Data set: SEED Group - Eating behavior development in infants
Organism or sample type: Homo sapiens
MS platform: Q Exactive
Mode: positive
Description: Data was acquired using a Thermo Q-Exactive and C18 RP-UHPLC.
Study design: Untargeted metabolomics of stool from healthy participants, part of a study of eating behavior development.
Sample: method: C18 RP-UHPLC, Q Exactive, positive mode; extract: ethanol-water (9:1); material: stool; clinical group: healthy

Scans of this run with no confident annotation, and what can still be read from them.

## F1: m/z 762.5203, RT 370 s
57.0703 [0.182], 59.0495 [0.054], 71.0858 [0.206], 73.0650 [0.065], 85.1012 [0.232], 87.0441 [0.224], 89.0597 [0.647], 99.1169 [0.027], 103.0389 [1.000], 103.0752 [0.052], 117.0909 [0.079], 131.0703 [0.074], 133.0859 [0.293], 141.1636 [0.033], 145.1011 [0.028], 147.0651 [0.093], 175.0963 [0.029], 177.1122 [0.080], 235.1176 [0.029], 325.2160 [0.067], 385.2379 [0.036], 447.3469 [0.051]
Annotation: Tentatively CCCCCCCCCCOCCOCCOCCOCCOCCOCCOCCOCCOCCOCCOCCOCCOCC(=O)O or a related isomer (C36H72O15, [M+NH4]+). Confidence 0.63.
Peak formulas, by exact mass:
  57.0703 C4H9+
  59.0495 C3H7O+
  71.0858 C5H11+
  73.0650 C4H9O+
  85.1012 C6H13+
  87.0441 C4H7O2+
  89.0597 C4H9O2+
  103.0389 C4H7O3+
  103.0752 C5H11O2+
  117.0909 C6H13O2+
  131.0703 C6H11O3+
  147.0651 C6H11O4+
  177.1122 C8H17O4+
  325.2160 C22H29O2+
Chance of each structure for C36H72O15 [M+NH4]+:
  CCCCCCCCCCOCCOCCOCCOCCOCCOCCOCCOCCOCCOCCOCCOCCOCC(=O)O 0.63
  none of these 0.37

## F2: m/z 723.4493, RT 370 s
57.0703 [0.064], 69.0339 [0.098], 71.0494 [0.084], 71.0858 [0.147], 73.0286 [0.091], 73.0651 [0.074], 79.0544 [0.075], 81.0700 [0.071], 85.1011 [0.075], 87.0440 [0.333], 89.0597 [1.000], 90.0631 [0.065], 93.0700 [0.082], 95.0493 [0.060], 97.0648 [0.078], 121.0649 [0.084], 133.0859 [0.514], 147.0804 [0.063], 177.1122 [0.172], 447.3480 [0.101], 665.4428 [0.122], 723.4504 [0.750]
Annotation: Tentatively CCCCCCCCCCOCCOCCOCCOCCOCCOCCOCCOCCOCCOCCOCCOCC(=O)O or a related isomer (C34H68O14, [M+Na]+). This ion alone may not settle the call. Confidence 0.66.
Peak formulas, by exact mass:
  57.0703 C4H9+
  69.0339 C4H5O+
  71.0494 C4H7O+
  71.0858 C5H11+
  73.0286 C3H5O2+
  73.0651 C4H9O+
  79.0544 C6H7+
  81.0700 C6H9+
  85.1011 C6H13+
  87.0440 C4H7O2+
  89.0597 C4H9O2+
  93.0700 C7H9+
  95.0493 C6H7O+
  97.0648 C6H9O+
  121.0649 C8H9O+
  147.0804 C10H11O+
  177.1122 C8H17O4+
  665.4428 C32H66NaO12+ (C2H2O2 lost)
  723.4504 C34H68NaO14+ precursor

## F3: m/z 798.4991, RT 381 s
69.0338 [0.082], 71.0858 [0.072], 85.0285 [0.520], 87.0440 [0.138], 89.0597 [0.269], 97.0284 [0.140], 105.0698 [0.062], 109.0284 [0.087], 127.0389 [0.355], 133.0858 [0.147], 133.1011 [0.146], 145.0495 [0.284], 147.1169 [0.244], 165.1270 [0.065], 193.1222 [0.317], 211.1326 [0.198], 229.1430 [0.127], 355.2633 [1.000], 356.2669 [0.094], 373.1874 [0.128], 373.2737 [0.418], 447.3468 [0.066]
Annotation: Ion formula probably C42H72NO13+. Confidence 0.80.
Peak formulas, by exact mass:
  69.0338 C4H5O+
  71.0858 C5H11+
  85.0285 C4H5O2+
  87.0440 C4H7O2+
  89.0597 C4H9O2+
  97.0284 C5H5O2+
  105.0698 C8H9+
  109.0284 C6H5O2+
  127.0389 C6H7O3+
  145.0495 C6H9O4+
  147.1169 C11H15+
  165.1270 C11H17O+
  193.1222 C12H17O2+
  211.1326 C12H19O3+
  229.1430 C12H21O4+
  355.2633 C24H35O2+
  373.1874 C21H27NO5+•
  373.2737 C24H37O3+
  447.3468 C28H47O4+
